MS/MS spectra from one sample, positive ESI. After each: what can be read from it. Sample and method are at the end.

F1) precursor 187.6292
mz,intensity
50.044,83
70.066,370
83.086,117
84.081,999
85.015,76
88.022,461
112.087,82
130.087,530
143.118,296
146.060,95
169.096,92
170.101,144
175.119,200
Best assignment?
No formula scored well. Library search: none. The spectrum may be mixed. RT 15.3 min. Energy setting: 35.

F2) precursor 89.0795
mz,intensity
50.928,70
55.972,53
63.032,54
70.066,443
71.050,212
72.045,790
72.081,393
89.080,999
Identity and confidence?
No formula scored well. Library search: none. The spectrum may be mixed. RT 14.7 min. Energy setting: 35.

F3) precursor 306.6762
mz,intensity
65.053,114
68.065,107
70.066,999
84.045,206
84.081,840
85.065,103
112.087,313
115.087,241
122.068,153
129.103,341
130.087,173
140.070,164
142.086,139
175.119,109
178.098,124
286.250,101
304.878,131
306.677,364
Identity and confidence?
By mass alone: 85.065 C5H9O+, 84.081 C5H10N+, 84.045 C4H6NO+, 70.066 C4H8N+. Possible markers: 84.081 (lysine or pipecolate immonium), 84.045 (glutamate or glutamine fragment), 70.066 (proline immonium). No formula scored well. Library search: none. RT 13.8 min. Energy setting: 35.

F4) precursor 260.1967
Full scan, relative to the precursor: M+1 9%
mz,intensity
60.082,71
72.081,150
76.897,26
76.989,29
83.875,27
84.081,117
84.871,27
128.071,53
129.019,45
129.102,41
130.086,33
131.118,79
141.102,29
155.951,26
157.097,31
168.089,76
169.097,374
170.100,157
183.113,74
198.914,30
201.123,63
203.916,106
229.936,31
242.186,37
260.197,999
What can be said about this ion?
Losses from the precursor: C3H9N to 201.123. By mass alone: 157.097 C7H13N2O2+, 141.102 C7H13N2O+, 131.118 C6H15N2O+, 129.102 C6H13N2O+, 128.071 C6H10NO2+, 84.081 C5H10N+, 72.081 C4H10N+. Possible markers: 84.081 (lysine or pipecolate immonium). No formula scored well. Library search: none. RT 15.3 min. Energy setting: 35.

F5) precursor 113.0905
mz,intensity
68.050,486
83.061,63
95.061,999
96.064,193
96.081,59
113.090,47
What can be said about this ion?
[M+H]+ of C5H9N3; best candidate, uncertain: Histamine, NCCc1c[nH]cn1. The selected precursor is its M+1 isotope peak. Confidence 0.61. The spectrum may be mixed. RT 14.8 min. Energy setting: 35.

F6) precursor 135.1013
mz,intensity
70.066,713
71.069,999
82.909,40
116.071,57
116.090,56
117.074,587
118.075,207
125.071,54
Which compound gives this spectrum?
By mass alone: 70.066 C4H8N+. Possible markers: 70.066 (proline immonium). No formula scored well. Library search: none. The spectrum may be mixed. RT 14.4 min. Energy setting: 35.

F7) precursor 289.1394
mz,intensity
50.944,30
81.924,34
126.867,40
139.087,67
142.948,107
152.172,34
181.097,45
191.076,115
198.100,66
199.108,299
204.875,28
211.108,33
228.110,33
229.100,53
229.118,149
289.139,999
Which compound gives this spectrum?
Losses from the precursor: C2H4O2 to 229.118. By mass alone: 139.087 C7H11N2O+. No formula scored well. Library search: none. RT 15.8 min. Energy setting: 35.

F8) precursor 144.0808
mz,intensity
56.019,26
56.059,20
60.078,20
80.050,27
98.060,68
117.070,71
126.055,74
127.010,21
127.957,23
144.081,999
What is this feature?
Tentative composition C10H10N+. A better scan would help confirm this. The spectrum may be mixed. RT 15.7 min. Energy setting: 35.

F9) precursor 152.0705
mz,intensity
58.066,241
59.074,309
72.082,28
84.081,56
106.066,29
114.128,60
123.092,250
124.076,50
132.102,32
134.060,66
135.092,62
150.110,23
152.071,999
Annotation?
C8H10NO2+; most likely C8H9NO2 as [M+H]+. No structure assigned. The spectrum may be mixed. RT 13.5 min. Energy setting: 35.

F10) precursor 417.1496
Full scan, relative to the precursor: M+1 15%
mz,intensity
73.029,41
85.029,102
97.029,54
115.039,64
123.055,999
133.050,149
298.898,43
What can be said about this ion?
Candidate ion formulas, none certain: C17H25N2O10+ 0.84. Top candidate: [M+H]+ of C17H24N2O10. If C17H25N2O10+: main product ions: 133.050 C5H9O4+, 123.055 C6H7N2O+, 115.039 C5H7O3+, 97.029 C5H5O2+, 85.029 C4H5O2+, 73.029 C3H5O2+. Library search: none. RT 15.7 min. Energy setting: 35.

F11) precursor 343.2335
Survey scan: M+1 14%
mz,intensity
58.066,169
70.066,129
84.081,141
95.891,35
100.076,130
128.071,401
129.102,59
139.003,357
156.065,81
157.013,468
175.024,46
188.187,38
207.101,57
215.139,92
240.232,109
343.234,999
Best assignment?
By mass alone: 156.065 C7H10NO3+, 129.102 C6H13N2O+, 128.071 C6H10NO2+, 100.076 C5H10NO+, 84.081 C5H10N+, 70.066 C4H8N+. Possible markers: 84.081 (lysine or pipecolate immonium), 70.066 (proline immonium). No formula scored well. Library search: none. RT 14.1 min. Energy setting: 35.

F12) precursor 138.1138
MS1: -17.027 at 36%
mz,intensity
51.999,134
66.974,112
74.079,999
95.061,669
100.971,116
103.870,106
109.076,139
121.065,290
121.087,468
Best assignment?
Losses from the precursor: NH3 to 121.087. By mass alone: 109.076 C6H9N2+, 95.061 C5H7N2+. No formula scored well. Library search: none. RT 14.4 min. Energy setting: 35.

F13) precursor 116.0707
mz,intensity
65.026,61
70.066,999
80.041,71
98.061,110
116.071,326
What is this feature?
C5H10NO2+; most likely C5H9NO2 as [M+H]+. No structure assigned. Confidence 0.79. RT 13.6 min. Energy setting: 35.
Fragment ions: m/z 116.071 precursor; m/z 98.061 C5H8NO+ loss of H2O; m/z 70.066 C4H8N+ loss of CH2O2

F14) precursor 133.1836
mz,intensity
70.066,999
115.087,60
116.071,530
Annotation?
No formula scored well. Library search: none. The spectrum may be mixed. RT 14.4 min. Energy setting: 35.

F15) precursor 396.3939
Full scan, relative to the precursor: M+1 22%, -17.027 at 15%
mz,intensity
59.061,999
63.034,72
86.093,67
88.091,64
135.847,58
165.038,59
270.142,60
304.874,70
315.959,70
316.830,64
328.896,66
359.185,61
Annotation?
Tentative composition C24H50N3O+. This ion alone may not settle the call. Confidence 0.79. RT 13.7 min. Energy setting: 35.
Fragment ions: m/z 59.061 C2H7N2+

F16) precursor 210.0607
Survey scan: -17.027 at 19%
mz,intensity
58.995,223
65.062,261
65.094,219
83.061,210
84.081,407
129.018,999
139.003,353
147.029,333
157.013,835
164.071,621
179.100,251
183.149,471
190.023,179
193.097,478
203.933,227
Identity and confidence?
The ion is C6H12NO7+. RT 13.8 min. Energy setting: 35.

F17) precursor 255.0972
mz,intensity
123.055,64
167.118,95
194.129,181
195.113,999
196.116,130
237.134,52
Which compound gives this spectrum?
[M]+ of C11H15N2O5, probably Nicotinamide riboside, NC(=O)c1ccc[n+](C2OC(CO)C(O)C2O)c1. Class: Organooxygen compounds. A better scan would help confirm this. Confidence 0.75. The spectrum may be mixed. RT 15.7 min. Energy setting: 35.
Fragment ions: m/z 167.118 C9H15N2O+ loss of C2O4; m/z 123.055 C6H7N2O+
Structure candidates for C11H15N2O5 [M]+, most likely first: 75% Nicotinamide riboside, NC(=O)c1ccc[n+](C2OC(CO)C(O)C2O)c1; 25% not listed

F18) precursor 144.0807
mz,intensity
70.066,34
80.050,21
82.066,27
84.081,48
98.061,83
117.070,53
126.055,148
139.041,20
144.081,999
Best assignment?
The ion is C10H10N+. The spectrum may be mixed. RT 16.2 min. Energy setting: 35.

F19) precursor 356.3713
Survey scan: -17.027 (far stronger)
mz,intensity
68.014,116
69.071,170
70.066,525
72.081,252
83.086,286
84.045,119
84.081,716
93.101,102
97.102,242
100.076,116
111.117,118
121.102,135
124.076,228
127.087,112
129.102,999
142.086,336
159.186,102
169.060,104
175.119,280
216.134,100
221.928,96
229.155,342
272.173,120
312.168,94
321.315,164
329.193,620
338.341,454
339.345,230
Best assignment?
Tentatively the lipid FA 22:1 amide (C22H43NO, [M+NH4]+). The selected precursor is its M+1 isotope peak. Confidence 0.79. RT 14.5 min. Energy setting: 35.

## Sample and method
Sample origin: Bacteroides thetaiotaomicron
Acquired on: Thermo Q-Exactive HF
Sample metadata: strain: ATCC 29148; method: HILIC-HRMS; material: microbial cells; treatment: 13C-labelled inulin tracer; time: 24 h; sample source: Bacteroides thetaiotaomicron cells
Project: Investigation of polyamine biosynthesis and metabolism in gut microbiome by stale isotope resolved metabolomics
